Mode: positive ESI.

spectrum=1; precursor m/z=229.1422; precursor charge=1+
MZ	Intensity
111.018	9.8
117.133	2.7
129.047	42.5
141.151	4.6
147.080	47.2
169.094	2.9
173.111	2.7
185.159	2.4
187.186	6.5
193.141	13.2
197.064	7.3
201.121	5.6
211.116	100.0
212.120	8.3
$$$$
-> Tentative composition C12H21O4+. A better scan would help confirm this. Much of the strong signal is not assigned to this ion. Observed at 10.6 min.

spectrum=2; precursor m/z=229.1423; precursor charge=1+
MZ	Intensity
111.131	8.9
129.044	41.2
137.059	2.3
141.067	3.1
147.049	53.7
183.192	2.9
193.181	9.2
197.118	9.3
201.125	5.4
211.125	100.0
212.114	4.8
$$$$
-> Tentative composition C12H21O4+. A better scan would help confirm this. Much of the strong signal is not assigned to this ion. Observed at 10.5 min.

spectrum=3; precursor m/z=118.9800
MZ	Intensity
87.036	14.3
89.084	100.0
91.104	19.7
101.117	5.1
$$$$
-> Likely inorganic or metal-containing ion. A better scan would help confirm this. (p = 0.78). Observed at 10.5 min.

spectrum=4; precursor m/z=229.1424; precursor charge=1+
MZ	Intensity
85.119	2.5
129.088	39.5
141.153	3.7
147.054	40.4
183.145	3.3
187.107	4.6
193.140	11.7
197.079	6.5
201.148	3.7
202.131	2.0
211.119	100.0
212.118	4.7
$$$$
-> Tentative composition C12H21O4+. A better scan would help confirm this. Much of the strong signal is not assigned to this ion. Observed at 10.5 min.

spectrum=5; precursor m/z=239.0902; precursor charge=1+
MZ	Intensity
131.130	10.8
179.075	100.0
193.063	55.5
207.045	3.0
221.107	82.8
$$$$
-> Tentative composition C12H15O5+. A better scan would help confirm this. Much of the strong signal is not assigned to this ion. Observed at 10.5 min.

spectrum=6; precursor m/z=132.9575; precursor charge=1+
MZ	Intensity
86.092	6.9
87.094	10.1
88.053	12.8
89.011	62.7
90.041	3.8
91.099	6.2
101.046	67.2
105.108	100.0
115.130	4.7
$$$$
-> Likely inorganic or metal-containing ion. A better scan would help confirm this. (p = 0.67). Observed at 10.5 min.

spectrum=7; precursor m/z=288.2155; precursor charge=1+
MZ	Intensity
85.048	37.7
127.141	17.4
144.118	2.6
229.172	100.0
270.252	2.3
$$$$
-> Tentative composition C15H30NO4+. A better scan would help confirm this. Much of the strong signal is not assigned to this ion. Observed at 10.5 min.

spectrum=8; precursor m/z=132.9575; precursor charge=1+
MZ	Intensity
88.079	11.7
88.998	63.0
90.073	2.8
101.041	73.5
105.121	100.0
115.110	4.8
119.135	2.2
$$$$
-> Likely inorganic or metal-containing ion. A better scan would help confirm this. (p = 0.71). Observed at 10.5 min.

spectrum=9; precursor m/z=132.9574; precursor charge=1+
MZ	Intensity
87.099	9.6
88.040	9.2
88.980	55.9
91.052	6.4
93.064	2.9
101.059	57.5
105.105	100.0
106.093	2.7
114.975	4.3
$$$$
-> Likely inorganic or metal-containing ion. A better scan would help confirm this. (p = 0.74). Observed at 10.6 min.

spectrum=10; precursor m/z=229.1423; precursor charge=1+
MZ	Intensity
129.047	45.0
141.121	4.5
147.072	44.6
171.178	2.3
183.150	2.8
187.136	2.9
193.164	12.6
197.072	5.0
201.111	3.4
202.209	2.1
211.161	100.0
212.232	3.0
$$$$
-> Tentative composition C12H21O4+. A better scan would help confirm this. Much of the strong signal is not assigned to this ion. Observed at 10.5 min.

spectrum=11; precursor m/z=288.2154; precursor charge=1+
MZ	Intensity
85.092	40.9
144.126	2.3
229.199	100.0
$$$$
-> Tentative composition C15H30NO4+. A better scan would help confirm this. Much of the strong signal is not assigned to this ion. Observed at 10.5 min.

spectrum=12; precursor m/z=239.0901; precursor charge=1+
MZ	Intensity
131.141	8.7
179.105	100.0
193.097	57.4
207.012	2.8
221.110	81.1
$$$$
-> The ion is C12H15O5+. A better scan would help confirm this. Much of the strong signal is not assigned to this ion. Observed at 10.5 min.

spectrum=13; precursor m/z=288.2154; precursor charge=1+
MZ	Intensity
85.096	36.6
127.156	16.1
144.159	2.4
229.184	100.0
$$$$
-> Tentative composition C15H30NO4+. A better scan would help confirm this. Much of the strong signal is not assigned to this ion. Observed at 10.5 min.

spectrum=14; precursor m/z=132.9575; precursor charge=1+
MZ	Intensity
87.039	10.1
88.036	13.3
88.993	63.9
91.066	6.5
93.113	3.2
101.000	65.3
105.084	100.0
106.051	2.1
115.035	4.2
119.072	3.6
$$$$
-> Likely inorganic or metal-containing ion. A better scan would help confirm this. (p = 0.71). Observed at 10.5 min.

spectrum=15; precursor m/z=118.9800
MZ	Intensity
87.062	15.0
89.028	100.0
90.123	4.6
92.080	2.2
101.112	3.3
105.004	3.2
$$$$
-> Likely inorganic or metal-containing ion. A better scan would help confirm this. (p = 0.78). Observed at 10.5 min.

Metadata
Sample origin: Homo sapiens
Mass spectrometer: LTQ Orbitrap Velos (Thermo Scientific)
Material: maternal plasma
Dataset: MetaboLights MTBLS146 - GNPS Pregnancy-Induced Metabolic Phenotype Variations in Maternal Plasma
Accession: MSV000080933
